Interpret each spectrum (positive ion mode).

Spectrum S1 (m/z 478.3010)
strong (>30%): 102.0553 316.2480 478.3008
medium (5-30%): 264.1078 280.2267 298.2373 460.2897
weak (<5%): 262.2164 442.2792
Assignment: Ion formula probably C23H44NO9+. Observed at 4.4 min.
Assigned peaks: 102.0553 C4H8NO2+; 262.2164 C17H28NO+; 264.1078 C10H18NO7+; 280.2267 C17H30NO2+; 298.2373 C17H32NO3+; 316.2480 C17H34NO4+; 442.2792 C23H40NO7+; 460.2897 C23H42NO8+; 478.3008 C23H44NO9+ precursor

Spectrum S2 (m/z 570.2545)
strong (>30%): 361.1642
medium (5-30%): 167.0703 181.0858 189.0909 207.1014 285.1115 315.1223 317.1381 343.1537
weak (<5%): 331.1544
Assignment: Tentatively COc1cc(C2Oc3c(OC)cc(CCCO)cc3C2COC2OC(CO)C(O)C(O)C2O)cc(OC)c1O or a related isomer (C27H36O12, [M+NH4]+). Observed at 4.4 min.
Assigned peaks: 167.0703 C9H11O3+; 181.0858 C10H13O3+; 189.0909 C12H13O2+; 207.1014 C12H15O3+; 285.1115 C17H17O4+; 315.1223 C18H19O5+; 317.1381 C18H21O5+; 331.1544 C19H23O5+; 343.1537 C20H23O5+; 361.1642 C20H25O6+

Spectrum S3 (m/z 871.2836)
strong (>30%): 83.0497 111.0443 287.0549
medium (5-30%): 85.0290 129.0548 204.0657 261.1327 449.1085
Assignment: Ion formula probably C39H51O22+. This scan alone may not settle the call. Observed at 4.4 min.
Assigned peaks: 83.0497 C5H7O+; 85.0290 C4H5O2+; 111.0443 C6H7O2+; 129.0548 C6H9O3+; 261.1327 C12H21O6+; 287.0549 C15H11O6+; 449.1085 C21H21O11+

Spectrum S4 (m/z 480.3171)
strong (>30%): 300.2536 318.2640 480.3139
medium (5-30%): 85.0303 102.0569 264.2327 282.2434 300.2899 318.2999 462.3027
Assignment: Ion C23H46NO9+, likely [M+H]+ of C23H45NO9; structure open. Observed at 4.5 min.
Assigned peaks: 282.2434 C17H32NO2+; 300.2536 C17H34NO3+; 300.2899 C18H38NO2+; 318.2640 C17H36NO4+; 318.2999 C18H40NO3+; 480.3139 C23H46NO9+ precursor

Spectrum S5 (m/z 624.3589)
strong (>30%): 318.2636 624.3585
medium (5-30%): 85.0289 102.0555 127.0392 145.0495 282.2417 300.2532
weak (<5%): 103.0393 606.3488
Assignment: Ion C29H54NO13+, likely [M+H]+ of C29H53NO13; structure open. Observed at 4.5 min.
Assigned peaks: 85.0289 C4H5O2+; 102.0555 C4H8NO2+; 103.0393 C4H7O3+; 127.0392 C6H7O3+; 145.0495 C6H9O4+; 282.2417 C17H32NO2+; 300.2532 C17H34NO3+; 318.2636 C17H36NO4+; 606.3488 C29H52NO12+; 624.3585 C29H54NO13+ precursor

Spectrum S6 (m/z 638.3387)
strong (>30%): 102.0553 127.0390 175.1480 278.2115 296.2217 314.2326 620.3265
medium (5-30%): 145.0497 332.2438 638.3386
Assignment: Losses from the precursor: C12H20O10 to 314.2326. Ranked ion formulas (unconfirmed): C29H52NO14+ (score 0.85, explains 98%). Top candidate: [M+H]+ of C29H51NO14. Assuming C29H52NO14+: peaks explained: 620.3265 C29H50NO13+, 332.2438 C17H34NO5+, 314.2326 C17H32NO4+, 296.2217 C17H30NO3+, 278.2115 C17H28NO2+, 175.1480 C13H19+, 145.0497 C6H9O4+, 127.0390 C6H7O3+, 102.0553 C4H8NO2+. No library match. Observed at 4.5 min.

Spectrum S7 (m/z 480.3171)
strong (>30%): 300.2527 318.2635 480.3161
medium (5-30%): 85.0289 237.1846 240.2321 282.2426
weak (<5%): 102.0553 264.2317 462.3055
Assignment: Ion C23H46NO9+, likely [M+H]+ of C23H45NO9; structure open. Class: Fatty Acyls. Observed at 4.5 min.
Assigned peaks: 85.0289 C4H5O2+; 102.0553 C4H8NO2+; 237.1846 C15H25O2+; 240.2321 C15H30NO+; 282.2426 C17H32NO2+; 300.2527 C17H34NO3+; 318.2635 C17H36NO4+; 462.3055 C23H44NO8+; 480.3161 C23H46NO9+ precursor

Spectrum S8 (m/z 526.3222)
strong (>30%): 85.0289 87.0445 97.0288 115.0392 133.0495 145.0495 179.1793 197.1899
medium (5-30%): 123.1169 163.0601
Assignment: Tentatively CC(O)CCC1C(C)CC(OC2OC(COC3OCC(O)(CO)C3O)C(O)C(O)C2O)CC1(C)C or a related isomer (C24H44O11, [M+NH4]+). Observed at 4.5 min.
Assigned peaks: 85.0289 C4H5O2+; 87.0445 C4H7O2+; 97.0288 C5H5O2+; 115.0392 C5H7O3+; 123.1169 C9H15+; 133.0495 C5H9O4+; 145.0495 C6H9O4+; 163.0601 C6H11O5+; 179.1793 C13H23+; 197.1899 C13H25O+

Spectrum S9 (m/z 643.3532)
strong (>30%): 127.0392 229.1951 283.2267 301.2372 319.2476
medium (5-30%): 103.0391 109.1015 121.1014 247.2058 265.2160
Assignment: Losses from the precursor: C12H20O10 to 319.2476. Ranked ion formulas (unconfirmed): C29H55O15+ (score 0.72, explains 92%). Top candidate: [M+H]+ of C29H54O15. Assuming C29H55O15+: fragments: 319.2476 C17H35O5+, 301.2372 C17H33O4+, 283.2267 C17H31O3+, 265.2160 C17H29O2+, 247.2058 C17H27O+, 229.1951 C17H25+, 127.0392 C6H7O3+, 121.1014 C9H13+, 109.1015 C8H13+, 103.0391 C4H7O3+. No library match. Observed at 4.5 min.

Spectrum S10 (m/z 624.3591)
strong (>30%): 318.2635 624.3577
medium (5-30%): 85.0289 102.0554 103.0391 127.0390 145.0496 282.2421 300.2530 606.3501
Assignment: Ion C29H54NO13+, likely [M+H]+ of C29H53NO13; structure open. Observed at 4.5 min.
Assigned peaks: 85.0289 C4H5O2+; 102.0554 C4H8NO2+; 103.0391 C4H7O3+; 127.0390 C6H7O3+; 145.0496 C6H9O4+; 282.2421 C17H32NO2+; 300.2530 C17H34NO3+; 318.2635 C17H36NO4+; 606.3501 C29H52NO12+; 624.3577 C29H54NO13+ precursor

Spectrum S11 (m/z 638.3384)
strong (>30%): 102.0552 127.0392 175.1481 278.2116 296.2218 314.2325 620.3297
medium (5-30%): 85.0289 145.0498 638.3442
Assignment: Losses from the precursor: H2O to 620.3297, C12H20O10 to 314.2325. Ranked ion formulas (unconfirmed): C29H52NO14+ (score 0.83, explains 92%). Top candidate: [M+H]+ of C29H51NO14. Assuming C29H52NO14+: fragments: 620.3297 C29H50NO13+, 314.2325 C17H32NO4+, 296.2218 C17H30NO3+, 278.2116 C17H28NO2+, 175.1481 C13H19+, 145.0498 C6H9O4+, 127.0392 C6H7O3+, 102.0552 C4H8NO2+, 85.0289 C4H5O2+. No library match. Observed at 4.5 min.

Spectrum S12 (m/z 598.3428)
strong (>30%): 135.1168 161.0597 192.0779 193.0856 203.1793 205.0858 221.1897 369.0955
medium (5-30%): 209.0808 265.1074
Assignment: Ion formula probably C27H52NO13+. This scan alone may not settle the call. Observed at 4.5 min.
Assigned peaks: 135.1168 C10H15+; 161.0597 C10H9O2+; 192.0779 C11H12O3+•; 193.0856 C11H13O3+; 203.1793 C15H23+; 205.0858 C12H13O3+; 209.0808 C11H13O4+; 221.1897 C15H25O+; 265.1074 C14H17O5+

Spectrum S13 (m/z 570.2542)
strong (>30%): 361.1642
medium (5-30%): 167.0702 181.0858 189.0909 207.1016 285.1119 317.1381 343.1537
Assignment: Tentatively COc1cc(C2Oc3c(OC)cc(CCCO)cc3C2COC2OC(CO)C(O)C(O)C2O)cc(OC)c1O or a related isomer (C27H36O12, [M+NH4]+). Observed at 4.6 min.
Assigned peaks: 167.0702 C9H11O3+; 181.0858 C10H13O3+; 189.0909 C12H13O2+; 207.1016 C12H15O3+; 285.1119 C17H17O4+; 317.1381 C18H21O5+; 343.1537 C20H23O5+; 361.1642 C20H25O6+

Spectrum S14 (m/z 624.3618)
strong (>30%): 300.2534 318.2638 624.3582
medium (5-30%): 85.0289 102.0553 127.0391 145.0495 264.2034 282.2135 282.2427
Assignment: Ion C29H54NO13+, likely [M+H]+ of C29H53NO13; structure open. Observed at 4.6 min.
Assigned peaks: 85.0289 C4H5O2+; 102.0553 C4H8NO2+; 127.0391 C6H7O3+; 145.0495 C6H9O4+; 282.2427 C17H32NO2+; 300.2534 C17H34NO3+; 318.2638 C17H36NO4+; 624.3582 C29H54NO13+ precursor

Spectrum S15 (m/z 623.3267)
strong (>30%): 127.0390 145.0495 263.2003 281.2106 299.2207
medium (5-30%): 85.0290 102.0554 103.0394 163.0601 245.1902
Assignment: Ion C29H51O14+, likely [M+H]+ of C29H50O14; structure open. Observed at 4.6 min.
Assigned peaks: 85.0290 C4H5O2+; 103.0394 C4H7O3+; 127.0390 C6H7O3+; 145.0495 C6H9O4+; 163.0601 C6H11O5+; 245.1902 C17H25O+; 263.2003 C17H27O2+; 281.2106 C17H29O3+; 299.2207 C17H31O4+

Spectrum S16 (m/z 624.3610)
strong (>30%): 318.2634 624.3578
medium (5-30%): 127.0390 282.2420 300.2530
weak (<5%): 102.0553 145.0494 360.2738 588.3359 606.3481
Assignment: Ion C29H54NO13+, likely [M+H]+ of C29H53NO13; structure open. Observed at 4.7 min.
Assigned peaks: 102.0553 C4H8NO2+; 127.0390 C6H7O3+; 145.0494 C6H9O4+; 282.2420 C17H32NO2+; 300.2530 C17H34NO3+; 318.2634 C17H36NO4+; 360.2738 C19H38NO5+; 588.3359 C29H50NO11+; 606.3481 C29H52NO12+; 624.3578 C29H54NO13+ precursor

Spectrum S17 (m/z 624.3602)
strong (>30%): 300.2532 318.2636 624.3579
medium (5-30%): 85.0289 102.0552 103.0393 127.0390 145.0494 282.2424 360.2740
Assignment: Ion C29H54NO13+, likely [M+H]+ of C29H53NO13; structure open. Observed at 4.7 min.
Assigned peaks: 85.0289 C4H5O2+; 102.0552 C4H8NO2+; 103.0393 C4H7O3+; 127.0390 C6H7O3+; 145.0494 C6H9O4+; 282.2424 C17H32NO2+; 300.2532 C17H34NO3+; 318.2636 C17H36NO4+; 360.2740 C19H38NO5+; 624.3579 C29H54NO13+ precursor

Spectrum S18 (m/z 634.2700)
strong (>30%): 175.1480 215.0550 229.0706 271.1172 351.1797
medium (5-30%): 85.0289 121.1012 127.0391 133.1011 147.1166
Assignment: Ion C28H44NO15+, likely [M+NH4]+ of C28H40O15; structure open. Observed at 4.7 min.
Assigned peaks: 85.0289 C4H5O2+; 121.1012 C9H13+; 127.0391 C6H7O3+; 133.1011 C10H13+; 147.1166 C11H15+; 175.1480 C13H19+; 215.0550 C9H11O6+; 229.0706 C10H13O6+; 271.1172 C13H19O6+; 351.1797 C19H27O6+

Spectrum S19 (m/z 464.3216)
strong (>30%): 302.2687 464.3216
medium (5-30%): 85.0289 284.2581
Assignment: Ion C23H46NO8+, likely [M+H]+ of C23H45NO8; structure open. Observed at 4.7 min.
Assigned peaks: 85.0289 C4H5O2+; 284.2581 C17H34NO2+; 302.2687 C17H36NO3+; 464.3216 C23H46NO8+ precursor

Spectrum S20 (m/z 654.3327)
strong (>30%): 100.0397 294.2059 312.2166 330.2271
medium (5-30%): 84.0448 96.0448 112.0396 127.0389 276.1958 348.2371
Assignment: Ion formula probably C29H52NO15+. Observed at 4.8 min.
Assigned peaks: 84.0448 C4H6NO+; 96.0448 C5H6NO+; 100.0397 C4H6NO2+; 112.0396 C5H6NO2+; 127.0389 C6H7O3+; 276.1958 C17H26NO2+; 294.2059 C17H28NO3+; 312.2166 C17H30NO4+; 330.2271 C17H32NO5+; 348.2371 C17H34NO6+

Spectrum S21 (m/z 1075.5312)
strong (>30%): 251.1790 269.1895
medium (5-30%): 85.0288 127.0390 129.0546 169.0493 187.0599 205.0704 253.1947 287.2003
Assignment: Ion C52H83O23+, likely [M+H]+ of C52H82O23; structure open. Class: Steroids and steroid derivatives. Observed at 4.8 min.
Assigned peaks: 85.0288 C4H5O2+; 127.0390 C6H7O3+; 129.0546 C6H9O3+; 169.0493 C8H9O4+; 187.0599 C8H11O5+; 205.0704 C8H13O6+; 251.1790 C19H23+; 253.1947 C19H25+; 269.1895 C19H25O+; 287.2003 C19H27O2+

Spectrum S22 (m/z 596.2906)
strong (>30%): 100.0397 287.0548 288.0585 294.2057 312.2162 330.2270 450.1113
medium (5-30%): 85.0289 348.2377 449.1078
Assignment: Small ions: 100.0397 C4H6NO2+, 85.0289 C4H5O2+. No confident formula. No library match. Observed at 4.8 min.

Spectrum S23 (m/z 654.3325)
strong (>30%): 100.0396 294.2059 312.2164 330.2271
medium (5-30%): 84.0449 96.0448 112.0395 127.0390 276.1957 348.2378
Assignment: Ion formula probably C29H52NO15+. Observed at 4.8 min.
Assigned peaks: 84.0449 C4H6NO+; 96.0448 C5H6NO+; 100.0396 C4H6NO2+; 112.0395 C5H6NO2+; 127.0390 C6H7O3+; 276.1957 C17H26NO2+; 294.2059 C17H28NO3+; 312.2164 C17H30NO4+; 330.2271 C17H32NO5+; 348.2378 C17H34NO6+

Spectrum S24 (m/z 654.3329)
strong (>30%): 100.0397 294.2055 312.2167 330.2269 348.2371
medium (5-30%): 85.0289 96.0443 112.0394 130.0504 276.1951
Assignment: Ion formula probably C29H52NO15+. Observed at 4.8 min.
Assigned peaks: 85.0289 C4H5O2+; 96.0443 C5H6NO+; 100.0397 C4H6NO2+; 112.0394 C5H6NO2+; 130.0504 C5H8NO3+; 276.1951 C17H26NO2+; 294.2055 C17H28NO3+; 312.2167 C17H30NO4+; 330.2269 C17H32NO5+; 348.2371 C17H34NO6+

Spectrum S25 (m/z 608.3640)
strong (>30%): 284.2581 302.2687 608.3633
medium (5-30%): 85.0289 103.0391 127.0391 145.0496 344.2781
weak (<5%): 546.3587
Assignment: Ion formula probably C29H54NO12+. Observed at 4.8 min.
Assigned peaks: 85.0289 C4H5O2+; 103.0391 C4H7O3+; 127.0391 C6H7O3+; 145.0496 C6H9O4+; 284.2581 C17H34NO2+; 302.2687 C17H36NO3+; 344.2781 C19H38NO4+; 608.3633 C29H54NO12+ precursor

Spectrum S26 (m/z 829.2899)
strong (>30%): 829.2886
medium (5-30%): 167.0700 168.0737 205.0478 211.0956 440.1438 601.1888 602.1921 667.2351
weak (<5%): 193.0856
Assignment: Tentatively COc1cc(C(O)C(CO)Oc2c(OC)cc(C3OCC4C(c5cc(OC)c(OC6OC(CO)C(O)C(O)C6O)c(OC)c5)OCC34)cc2OC)cc(OC)c1O or a related isomer (C39H50O18, [M+Na]+). Class: Lignan glycosides. Observed at 4.8 min.
Possible structures for C39H50O18 [M+Na]+ (probability): COc1cc(C(O)C(CO)Oc2c(OC)cc(C3OCC4C(c5cc(OC)c(OC6OC(CO)C(O)C(O)C6O)c(OC)c5)OCC34)cc2OC)cc(OC)c1O: 0.30; COc1cc(C2OCC3C(c4cc(OC)c(OC(CO)C(O)c5cc(OC)c(OC6OC(CO)C(O)C(O)C6O)c(OC)c5)c(OC)c4)OCC23)cc(OC)c1O: 0.06; other: 0.64
Assigned peaks: 167.0700 C9H11O3+; 193.0856 C11H13O3+; 205.0478 C9H10NaO4+; 211.0956 C11H15O4+; 440.1438 C22H25NaO8+•; 601.1888 C28H34NaO13+; 667.2351 C33H40NaO13+; 829.2886 C39H50NaO18+ precursor

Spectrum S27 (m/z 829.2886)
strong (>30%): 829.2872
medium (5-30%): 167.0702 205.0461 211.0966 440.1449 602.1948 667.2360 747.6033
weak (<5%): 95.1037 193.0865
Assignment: Tentatively COc1cc(C(O)C(CO)Oc2c(OC)cc(C3OCC4C(c5cc(OC)c(OC6OC(CO)C(O)C(O)C6O)c(OC)c5)OCC34)cc2OC)cc(OC)c1O or a related isomer (C39H50O18, [M+Na]+). Observed at 4.8 min.
Possible structures for C39H50O18 [M+Na]+ (probability): COc1cc(C(O)C(CO)Oc2c(OC)cc(C3OCC4C(c5cc(OC)c(OC6OC(CO)C(O)C(O)C6O)c(OC)c5)OCC34)cc2OC)cc(OC)c1O: 0.30; COc1cc(C2OCC3C(c4cc(OC)c(OC(CO)C(O)c5cc(OC)c(OC6OC(CO)C(O)C(O)C6O)c(OC)c5)c(OC)c4)OCC23)cc(OC)c1O: 0.06; other: 0.64
Assigned peaks: 167.0702 C9H11O3+; 193.0865 C11H13O3+; 205.0461 C9H10NaO4+; 211.0966 C11H15O4+; 602.1948 C28H35NaO13+•; 667.2360 C33H40NaO13+; 829.2872 C39H50NaO18+ precursor

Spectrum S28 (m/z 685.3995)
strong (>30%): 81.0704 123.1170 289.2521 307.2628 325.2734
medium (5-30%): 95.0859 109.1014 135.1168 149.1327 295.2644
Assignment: Ion formula probably C32H61O15+. Observed at 4.8 min.
Assigned peaks: 81.0704 C6H9+; 95.0859 C7H11+; 109.1014 C8H13+; 123.1170 C9H15+; 135.1168 C10H15+; 149.1327 C11H17+; 289.2521 C20H33O+; 295.2644 C19H35O2+; 307.2628 C20H35O2+; 325.2734 C20H37O3+

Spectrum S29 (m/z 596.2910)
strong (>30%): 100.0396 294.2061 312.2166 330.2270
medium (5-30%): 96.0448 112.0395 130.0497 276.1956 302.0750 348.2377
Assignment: Ranked ion formulas (unconfirmed): C26H46NO14+ (score 0.90, explains 94%). Assuming C26H46NO14+: fragment formulas: 348.2377 C17H34NO6+, 330.2270 C17H32NO5+, 312.2166 C17H30NO4+, 294.2061 C17H28NO3+, 276.1956 C17H26NO2+. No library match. Observed at 4.8 min.

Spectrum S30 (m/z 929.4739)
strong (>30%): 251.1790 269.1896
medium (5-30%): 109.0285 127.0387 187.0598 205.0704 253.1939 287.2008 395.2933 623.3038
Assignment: Ion C46H73O19+, likely [M+H]+ of C46H72O19; structure open. Class: Steroids and steroid derivatives. Observed at 4.8 min.
Assigned peaks: 109.0285 C6H5O2+; 127.0387 C6H7O3+; 187.0598 C8H11O5+; 205.0704 C8H13O6+; 251.1790 C19H23+; 269.1896 C19H25O+; 287.2008 C19H27O2+; 395.2933 C27H39O2+; 623.3038 C32H47O12+

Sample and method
Sample origin: Arisaema triphyllum
MS platform: Orbitrap Fusion
Setting: botanical garden, adult live plants
Material: leaf
Data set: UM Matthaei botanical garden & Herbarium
